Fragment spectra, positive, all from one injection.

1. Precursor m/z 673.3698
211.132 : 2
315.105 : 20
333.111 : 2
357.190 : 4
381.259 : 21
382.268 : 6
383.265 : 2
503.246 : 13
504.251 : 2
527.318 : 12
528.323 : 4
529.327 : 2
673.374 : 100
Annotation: Tentatively Rha-Rha-C10-C10, CCCCCCCC(CC(=O)O)OC(=O)CC(CCCCCCC)OC1OC(C)C(O)C(O)C1OC1OC(C)C(O)C(O)C1O or a related isomer (C32H58O13, [M+Na]+). This scan alone may not settle the call. RT 150 s.
Peak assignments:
- m/z 527.318 C26H48NaO9+
- m/z 529.327 C24H49O12+
- m/z 673.374 C32H58NaO13+ precursor
Possible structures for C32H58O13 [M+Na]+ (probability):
- Rha-Rha-C10-C10, CCCCCCCC(CC(=O)O)OC(=O)CC(CCCCCCC)OC1OC(C)C(O)C(O)C1OC1OC(C)C(O)C(O)C1O (0.50)
- CCCCCCCC(CC(=O)O)OC(=O)CC(CCCCCCC)OC1OC(C)C(O)C(OC2OC(C)C(O)C(O)C2O)C1O (0.04)
- CCCCCCCC(CC(=O)O)OC(=O)CC(CCCCCCC)OC1(OC2OC(C)C(O)C(O)C2O)COC(C)C(O)C1O (0.04)
- CCCCCC(C)C(CC(=O)O)OC(=O)CC(OC1OC(C)C(O)C(O)C1OC1OC(C)C(O)C(O)C1O)C(C)CCCCC (0.03)
- none of these (0.39)

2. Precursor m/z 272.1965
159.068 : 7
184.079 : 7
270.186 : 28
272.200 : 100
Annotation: C18H26NO+; most likely C18H25NO as [M+H]+. No structure assigned. RT 152 s.

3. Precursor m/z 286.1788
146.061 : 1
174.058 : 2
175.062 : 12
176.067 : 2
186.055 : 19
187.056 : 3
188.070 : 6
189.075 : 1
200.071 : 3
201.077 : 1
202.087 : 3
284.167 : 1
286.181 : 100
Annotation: Likely calcium adduct ion: CaC15H29NNa+. RT 161 s.

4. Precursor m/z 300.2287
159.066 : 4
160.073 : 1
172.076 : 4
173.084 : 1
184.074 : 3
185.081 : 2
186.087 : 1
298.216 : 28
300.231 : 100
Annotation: C20H30NO+; most likely C20H29NO as [M+H]+. No structure assigned. RT 161 s.

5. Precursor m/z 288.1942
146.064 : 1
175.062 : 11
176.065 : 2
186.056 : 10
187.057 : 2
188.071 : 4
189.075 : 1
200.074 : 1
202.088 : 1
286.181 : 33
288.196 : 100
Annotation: Best ion formula, uncertain: C18H26NO2+. RT 169 s.

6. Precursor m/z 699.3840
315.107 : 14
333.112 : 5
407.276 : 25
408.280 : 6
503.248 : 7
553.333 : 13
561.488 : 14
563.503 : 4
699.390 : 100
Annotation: C34H60NaO13+; most likely C34H60O13 as [M+Na]+. No structure assigned. This scan alone may not settle the call. RT 169 s.
Peak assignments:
- m/z 553.333 C28H50NaO9+
- m/z 699.390 C34H60NaO13+ precursor

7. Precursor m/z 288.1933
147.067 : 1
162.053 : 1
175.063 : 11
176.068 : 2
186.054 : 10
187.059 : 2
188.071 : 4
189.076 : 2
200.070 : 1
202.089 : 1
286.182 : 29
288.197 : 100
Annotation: Best ion formula, uncertain: C18H26NO2+. RT 172 s.

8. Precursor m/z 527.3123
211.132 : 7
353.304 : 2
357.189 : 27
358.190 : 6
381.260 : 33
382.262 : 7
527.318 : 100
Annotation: Likely Rha-C10-C10, CCCCCCCC(CC(=O)O)OC(=O)CC(CCCCCCC)OC1OC(C)C(O)C(O)C1O or a close isomer (C26H48O9, [M+Na]+). Likely class: Fatty Acyls. This scan alone may not settle the call. RT 176 s.
Peak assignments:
- m/z 381.260 C20H38NaO5+
- m/z 527.318 C26H48NaO9+ precursor
Possible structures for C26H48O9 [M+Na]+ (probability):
- Rha-C10-C10, CCCCCCCC(CC(=O)O)OC(=O)CC(CCCCCCC)OC1OC(C)C(O)C(O)C1O (0.72)
- none of these (0.28)

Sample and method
Organism: Pseudomonas
Mass spectrometer: micrOTOF-Q II
Preparation in this study: Isolates cultured and extracted; LC-MS/MS on a Bruker micrOTOF-Q II.
Study design: A collection of 262 Pseudomonas isolates was cultured and extracted for LC-MS/MS to survey specialized metabolites. The runs are individual isolates without a defined comparison design.
Method: micrOTOF-Q II LC-MS/MS
Dataset: 262 Pseudomonas Collection
Tags: Pseudomonas, Natural Prodcuts, Specialized Metabolites
MassIVE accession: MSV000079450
